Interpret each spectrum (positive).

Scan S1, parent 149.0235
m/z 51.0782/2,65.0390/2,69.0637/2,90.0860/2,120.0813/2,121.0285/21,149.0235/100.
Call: Precursor loses CO to 121.0285. Tentative formulas, best first: C8H5O3+ (score 0.77, explains 51%). The first would be C8H4O3 as [M+H]+. Under C8H5O3+: assigned ions: 121.0285 C7H5O2+, 65.0390 C5H5+. RT 2.9 min.

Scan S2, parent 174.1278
m/z 50.8182/2,53.8051/2,56.3322/2,56.4285/2,60.7860/3,80.6508/3,132.0807/15 [C9H10N+ loss of C3H6],174.1275/100 [precursor].
Call: Likely formula C12H15N ([M+H]+, ion C12H16N+). This scan alone may not settle the call. Confidence 0.89. RT 12.3 min.

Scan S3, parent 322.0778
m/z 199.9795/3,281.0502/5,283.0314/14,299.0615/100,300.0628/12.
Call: Reads as siloxane background ion. Confidence 0.95. RT 2.8 min.

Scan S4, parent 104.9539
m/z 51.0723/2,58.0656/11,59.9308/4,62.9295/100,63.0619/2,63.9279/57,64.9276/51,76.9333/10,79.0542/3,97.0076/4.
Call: Reads as inorganic or metal-containing ion. Confidence 0.80. RT 6.0 min.

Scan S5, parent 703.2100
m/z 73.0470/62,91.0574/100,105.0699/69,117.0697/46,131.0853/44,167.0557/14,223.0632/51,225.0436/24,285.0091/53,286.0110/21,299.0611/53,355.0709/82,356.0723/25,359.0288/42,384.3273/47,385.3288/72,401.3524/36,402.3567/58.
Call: Reads as siloxane background ion. Confidence 0.95. RT 3.0 min.

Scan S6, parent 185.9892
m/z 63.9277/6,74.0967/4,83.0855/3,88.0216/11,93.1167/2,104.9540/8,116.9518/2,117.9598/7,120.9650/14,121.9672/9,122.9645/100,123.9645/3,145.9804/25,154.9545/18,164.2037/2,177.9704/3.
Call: Reads as inorganic or metal-containing ion. Confidence 0.80. RT 5.9 min.

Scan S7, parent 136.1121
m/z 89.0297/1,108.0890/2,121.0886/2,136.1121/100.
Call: Ion formula C9H14N+; adduct and structure open. RT 4.7 min.

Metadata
Instrument: Q Exactive
Method: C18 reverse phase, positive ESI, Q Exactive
Run type: blank
Study: ABX 3D Mouse Plates 17-21
